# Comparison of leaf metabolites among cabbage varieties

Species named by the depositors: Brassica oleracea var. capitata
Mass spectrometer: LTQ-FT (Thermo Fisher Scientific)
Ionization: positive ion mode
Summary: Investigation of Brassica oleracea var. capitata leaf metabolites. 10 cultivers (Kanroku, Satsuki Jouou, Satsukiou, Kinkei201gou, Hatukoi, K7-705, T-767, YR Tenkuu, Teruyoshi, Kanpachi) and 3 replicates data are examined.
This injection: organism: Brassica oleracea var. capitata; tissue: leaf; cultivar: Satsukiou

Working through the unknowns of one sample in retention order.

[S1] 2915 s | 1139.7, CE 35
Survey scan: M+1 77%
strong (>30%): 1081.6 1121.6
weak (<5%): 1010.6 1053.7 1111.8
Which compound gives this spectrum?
Ion formula probably C60H92KN8O11+. Another ion of the same compound would help confirm this.

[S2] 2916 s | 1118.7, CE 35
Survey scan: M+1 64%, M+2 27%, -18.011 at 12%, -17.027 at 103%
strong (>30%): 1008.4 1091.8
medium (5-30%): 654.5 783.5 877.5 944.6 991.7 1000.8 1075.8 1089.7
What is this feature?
Ion formula probably C60H96N9O11+. Another ion of the same compound would help confirm this.

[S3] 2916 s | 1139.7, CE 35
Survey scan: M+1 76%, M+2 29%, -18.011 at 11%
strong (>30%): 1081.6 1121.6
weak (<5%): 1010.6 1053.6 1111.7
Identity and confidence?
Tentatively Aureobasidin A, CCC(C)C1NC(=O)C2CCCN2C(=O)C(Cc2ccccc2)N(C)C(=O)C(Cc2ccccc2)NC(=O)C(C(C)C)N(C)C(=O)C(C(C)CC)OC(=O)C(C(C)(C)O)N(C)C(=O)C(CC(C)C)NC(=O)C(C(C)C)N(C)C1=O or a related isomer (C60H92N8O11, [M+K]+). Another ion of the same compound would help confirm this. Confidence 0.65.

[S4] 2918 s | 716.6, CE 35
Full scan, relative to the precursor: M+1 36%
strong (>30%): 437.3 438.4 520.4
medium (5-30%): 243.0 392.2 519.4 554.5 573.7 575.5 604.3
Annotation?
Ion formula probably C40H78NO9+. This scan alone may not settle the call. Confidence 0.69.

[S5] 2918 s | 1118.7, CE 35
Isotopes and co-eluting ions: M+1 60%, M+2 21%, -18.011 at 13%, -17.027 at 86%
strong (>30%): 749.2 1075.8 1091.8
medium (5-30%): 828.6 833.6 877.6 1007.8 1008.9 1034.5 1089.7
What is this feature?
Ion formula probably C60H96N9O11+. Another ion of the same compound would help confirm this.

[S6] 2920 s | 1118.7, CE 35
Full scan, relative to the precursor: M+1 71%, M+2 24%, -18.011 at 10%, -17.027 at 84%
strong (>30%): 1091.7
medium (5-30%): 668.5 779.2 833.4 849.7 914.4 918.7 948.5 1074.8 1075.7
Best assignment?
Ion formula probably C60H96N9O11+. Another ion of the same compound would help confirm this.

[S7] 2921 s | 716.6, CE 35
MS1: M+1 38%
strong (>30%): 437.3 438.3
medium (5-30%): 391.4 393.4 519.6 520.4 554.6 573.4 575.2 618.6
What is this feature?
Ion formula probably C40H78NO9+. This scan alone may not settle the call.

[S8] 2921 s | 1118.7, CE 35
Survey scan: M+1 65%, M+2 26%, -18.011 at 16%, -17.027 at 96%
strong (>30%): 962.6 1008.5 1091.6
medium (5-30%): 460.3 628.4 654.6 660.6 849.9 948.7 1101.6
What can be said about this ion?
Ion formula probably C60H96N9O11+. Another ion of the same compound would help confirm this.

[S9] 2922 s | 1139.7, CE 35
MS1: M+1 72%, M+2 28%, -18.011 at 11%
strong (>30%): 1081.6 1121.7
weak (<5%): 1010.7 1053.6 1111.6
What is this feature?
[M+K]+ of C60H92N8O11; probably Aureobasidin A, CCC(C)C1NC(=O)C2CCCN2C(=O)C(Cc2ccccc2)N(C)C(=O)C(Cc2ccccc2)NC(=O)C(C(C)C)N(C)C(=O)C(C(C)CC)OC(=O)C(C(C)(C)O)N(C)C(=O)C(CC(C)C)NC(=O)C(C(C)C)N(C)C1=O or a near isomer. Another ion of the same compound would help confirm this. Confidence 0.77.

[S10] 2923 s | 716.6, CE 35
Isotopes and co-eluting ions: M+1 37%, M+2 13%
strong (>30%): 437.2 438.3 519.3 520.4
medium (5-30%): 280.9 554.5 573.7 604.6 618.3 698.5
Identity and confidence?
Ion formula probably C40H78NO9+. This scan alone may not settle the call.

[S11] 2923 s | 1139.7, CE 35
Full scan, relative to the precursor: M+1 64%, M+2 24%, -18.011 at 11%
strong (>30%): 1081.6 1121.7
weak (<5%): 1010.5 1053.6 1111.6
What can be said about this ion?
Ion formula probably C60H92KN8O11+. Another ion of the same compound would help confirm this.

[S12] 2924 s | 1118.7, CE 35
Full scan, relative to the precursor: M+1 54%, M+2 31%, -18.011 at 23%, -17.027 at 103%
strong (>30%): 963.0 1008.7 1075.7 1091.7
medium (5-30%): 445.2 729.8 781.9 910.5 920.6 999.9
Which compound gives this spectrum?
Ion formula probably C60H96N9O11+. Another ion of the same compound would help confirm this.

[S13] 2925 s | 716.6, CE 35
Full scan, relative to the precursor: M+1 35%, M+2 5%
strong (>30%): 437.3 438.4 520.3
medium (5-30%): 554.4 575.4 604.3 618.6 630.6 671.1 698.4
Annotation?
Ion formula probably C40H78NO9+. This scan alone may not settle the call.

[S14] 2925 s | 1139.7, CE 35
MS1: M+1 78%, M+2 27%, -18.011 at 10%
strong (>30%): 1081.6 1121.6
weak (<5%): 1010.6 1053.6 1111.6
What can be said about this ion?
[M+K]+ of C60H92N8O11; probably Aureobasidin A, CCC(C)C1NC(=O)C2CCCN2C(=O)C(Cc2ccccc2)N(C)C(=O)C(Cc2ccccc2)NC(=O)C(C(C)C)N(C)C(=O)C(C(C)CC)OC(=O)C(C(C)(C)O)N(C)C(=O)C(CC(C)C)NC(=O)C(C(C)C)N(C)C1=O or a near isomer. Another ion of the same compound would help confirm this. Confidence 0.79.

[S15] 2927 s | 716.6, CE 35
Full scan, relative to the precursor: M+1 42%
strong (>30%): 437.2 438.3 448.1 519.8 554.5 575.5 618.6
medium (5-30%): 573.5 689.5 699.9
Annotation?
Ion formula probably C40H78NO9+. This scan alone may not settle the call.

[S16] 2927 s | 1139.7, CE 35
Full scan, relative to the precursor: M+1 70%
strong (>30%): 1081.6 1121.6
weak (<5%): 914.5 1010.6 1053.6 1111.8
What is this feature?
Ion formula probably C60H92KN8O11+. Another ion of the same compound would help confirm this.

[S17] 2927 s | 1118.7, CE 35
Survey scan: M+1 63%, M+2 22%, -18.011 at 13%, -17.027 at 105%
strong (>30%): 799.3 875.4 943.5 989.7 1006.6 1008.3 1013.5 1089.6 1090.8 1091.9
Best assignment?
Ion formula probably C60H96N9O11+. Another ion of the same compound would help confirm this.

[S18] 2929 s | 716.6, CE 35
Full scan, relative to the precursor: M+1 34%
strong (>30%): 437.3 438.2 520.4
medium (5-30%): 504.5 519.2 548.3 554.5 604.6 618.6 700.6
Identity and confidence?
Ion formula probably C40H78NO9+. This scan alone may not settle the call.

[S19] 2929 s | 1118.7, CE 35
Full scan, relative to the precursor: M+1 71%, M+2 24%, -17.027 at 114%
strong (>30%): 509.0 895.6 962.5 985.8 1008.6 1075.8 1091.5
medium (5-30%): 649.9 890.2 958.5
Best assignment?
Ion formula probably C60H96N9O11+. Another ion of the same compound would help confirm this.

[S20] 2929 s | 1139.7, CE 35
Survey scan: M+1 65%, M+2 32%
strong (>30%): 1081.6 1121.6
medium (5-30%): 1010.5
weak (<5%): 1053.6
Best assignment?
[M+K]+ of C60H92N8O11; probably Aureobasidin A, CCC(C)C1NC(=O)C2CCCN2C(=O)C(Cc2ccccc2)N(C)C(=O)C(Cc2ccccc2)NC(=O)C(C(C)C)N(C)C(=O)C(C(C)CC)OC(=O)C(C(C)(C)O)N(C)C(=O)C(CC(C)C)NC(=O)C(C(C)C)N(C)C1=O or a near isomer. Another ion of the same compound would help confirm this. Confidence 0.78.

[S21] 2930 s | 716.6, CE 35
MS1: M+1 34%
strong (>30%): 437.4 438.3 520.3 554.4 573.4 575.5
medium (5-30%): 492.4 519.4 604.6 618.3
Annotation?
Ion formula probably C40H78NO9+. This scan alone may not settle the call.

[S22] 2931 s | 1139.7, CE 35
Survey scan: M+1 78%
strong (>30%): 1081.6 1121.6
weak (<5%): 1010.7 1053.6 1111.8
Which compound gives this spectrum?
Tentatively Aureobasidin A, CCC(C)C1NC(=O)C2CCCN2C(=O)C(Cc2ccccc2)N(C)C(=O)C(Cc2ccccc2)NC(=O)C(C(C)C)N(C)C(=O)C(C(C)CC)OC(=O)C(C(C)(C)O)N(C)C(=O)C(CC(C)C)NC(=O)C(C(C)C)N(C)C1=O or a related isomer (C60H92N8O11, [M+K]+). Another ion of the same compound would help confirm this. Confidence 0.56.

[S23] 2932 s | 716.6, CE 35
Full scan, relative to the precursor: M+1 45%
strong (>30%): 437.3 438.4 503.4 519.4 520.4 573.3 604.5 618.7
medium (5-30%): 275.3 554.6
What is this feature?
Ion formula probably C40H78NO9+. This scan alone may not settle the call.

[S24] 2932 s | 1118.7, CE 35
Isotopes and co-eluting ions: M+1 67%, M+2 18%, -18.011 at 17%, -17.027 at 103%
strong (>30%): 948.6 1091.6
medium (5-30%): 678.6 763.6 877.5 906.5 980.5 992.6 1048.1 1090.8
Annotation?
Ion formula probably C60H96N9O11+. Another ion of the same compound would help confirm this.

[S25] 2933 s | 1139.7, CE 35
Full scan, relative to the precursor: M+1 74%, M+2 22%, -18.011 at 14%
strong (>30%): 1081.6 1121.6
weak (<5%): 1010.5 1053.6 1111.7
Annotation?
[M+K]+ of C60H92N8O11; probably Aureobasidin A, CCC(C)C1NC(=O)C2CCCN2C(=O)C(Cc2ccccc2)N(C)C(=O)C(Cc2ccccc2)NC(=O)C(C(C)C)N(C)C(=O)C(C(C)CC)OC(=O)C(C(C)(C)O)N(C)C(=O)C(CC(C)C)NC(=O)C(C(C)C)N(C)C1=O or a near isomer. Another ion of the same compound would help confirm this. Confidence 0.79.

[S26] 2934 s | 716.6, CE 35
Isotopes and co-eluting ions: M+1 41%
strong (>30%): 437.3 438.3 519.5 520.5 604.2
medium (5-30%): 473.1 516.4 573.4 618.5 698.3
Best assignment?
Ion formula probably C40H78NO9+. This scan alone may not settle the call.

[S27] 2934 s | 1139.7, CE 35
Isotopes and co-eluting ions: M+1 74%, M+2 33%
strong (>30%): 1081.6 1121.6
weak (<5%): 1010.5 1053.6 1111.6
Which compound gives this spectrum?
Tentatively Aureobasidin A, CCC(C)C1NC(=O)C2CCCN2C(=O)C(Cc2ccccc2)N(C)C(=O)C(Cc2ccccc2)NC(=O)C(C(C)C)N(C)C(=O)C(C(C)CC)OC(=O)C(C(C)(C)O)N(C)C(=O)C(CC(C)C)NC(=O)C(C(C)C)N(C)C1=O or a related isomer (C60H92N8O11, [M+K]+). Another ion of the same compound would help confirm this. Confidence 0.52.

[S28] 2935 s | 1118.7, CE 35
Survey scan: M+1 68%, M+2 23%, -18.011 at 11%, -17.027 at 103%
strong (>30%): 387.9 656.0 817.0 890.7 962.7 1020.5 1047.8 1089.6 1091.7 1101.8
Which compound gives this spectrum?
Ion formula probably C60H96N9O11+. Another ion of the same compound would help confirm this.

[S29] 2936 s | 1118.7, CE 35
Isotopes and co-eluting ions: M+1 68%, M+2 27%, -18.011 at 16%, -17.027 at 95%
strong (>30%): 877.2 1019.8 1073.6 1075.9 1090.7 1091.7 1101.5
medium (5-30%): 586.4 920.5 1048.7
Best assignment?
Ion formula probably C60H96N9O11+. Another ion of the same compound would help confirm this.

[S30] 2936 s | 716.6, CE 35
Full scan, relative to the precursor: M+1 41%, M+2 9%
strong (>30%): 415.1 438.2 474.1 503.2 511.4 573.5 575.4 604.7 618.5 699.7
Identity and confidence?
Ion formula probably C40H78NO9+. This scan alone may not settle the call.

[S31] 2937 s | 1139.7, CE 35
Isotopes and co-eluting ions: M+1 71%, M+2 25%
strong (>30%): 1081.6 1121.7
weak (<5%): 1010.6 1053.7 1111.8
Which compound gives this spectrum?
Tentatively Aureobasidin A, CCC(C)C1NC(=O)C2CCCN2C(=O)C(Cc2ccccc2)N(C)C(=O)C(Cc2ccccc2)NC(=O)C(C(C)C)N(C)C(=O)C(C(C)CC)OC(=O)C(C(C)(C)O)N(C)C(=O)C(CC(C)C)NC(=O)C(C(C)C)N(C)C1=O or a related isomer (C60H92N8O11, [M+K]+). Another ion of the same compound would help confirm this. Confidence 0.53.

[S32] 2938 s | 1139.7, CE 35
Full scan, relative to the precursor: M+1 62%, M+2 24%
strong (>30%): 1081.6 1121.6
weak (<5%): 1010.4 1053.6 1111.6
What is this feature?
Tentatively Aureobasidin A, CCC(C)C1NC(=O)C2CCCN2C(=O)C(Cc2ccccc2)N(C)C(=O)C(Cc2ccccc2)NC(=O)C(C(C)C)N(C)C(=O)C(C(C)CC)OC(=O)C(C(C)(C)O)N(C)C(=O)C(CC(C)C)NC(=O)C(C(C)C)N(C)C1=O or a related isomer (C60H92N8O11, [M+K]+). Another ion of the same compound would help confirm this. Confidence 0.52.

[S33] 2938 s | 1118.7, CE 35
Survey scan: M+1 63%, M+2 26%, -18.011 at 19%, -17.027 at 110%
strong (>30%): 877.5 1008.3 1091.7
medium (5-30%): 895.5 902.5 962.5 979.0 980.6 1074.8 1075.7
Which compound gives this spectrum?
Tentatively Aureobasidin A, CCC(C)C1NC(=O)C2CCCN2C(=O)C(Cc2ccccc2)N(C)C(=O)C(Cc2ccccc2)NC(=O)C(C(C)C)N(C)C(=O)C(C(C)CC)OC(=O)C(C(C)(C)O)N(C)C(=O)C(CC(C)C)NC(=O)C(C(C)C)N(C)C1=O or a related isomer (C60H92N8O11, [M+NH4]+). Another ion of the same compound would help confirm this. Confidence 0.52.

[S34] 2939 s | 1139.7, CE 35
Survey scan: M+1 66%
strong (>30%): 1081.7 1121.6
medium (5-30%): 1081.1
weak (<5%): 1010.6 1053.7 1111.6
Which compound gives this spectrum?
Tentatively Aureobasidin A, CCC(C)C1NC(=O)C2CCCN2C(=O)C(Cc2ccccc2)N(C)C(=O)C(Cc2ccccc2)NC(=O)C(C(C)C)N(C)C(=O)C(C(C)CC)OC(=O)C(C(C)(C)O)N(C)C(=O)C(CC(C)C)NC(=O)C(C(C)C)N(C)C1=O or a related isomer (C60H92N8O11, [M+K]+). Another ion of the same compound would help confirm this. Confidence 0.57.
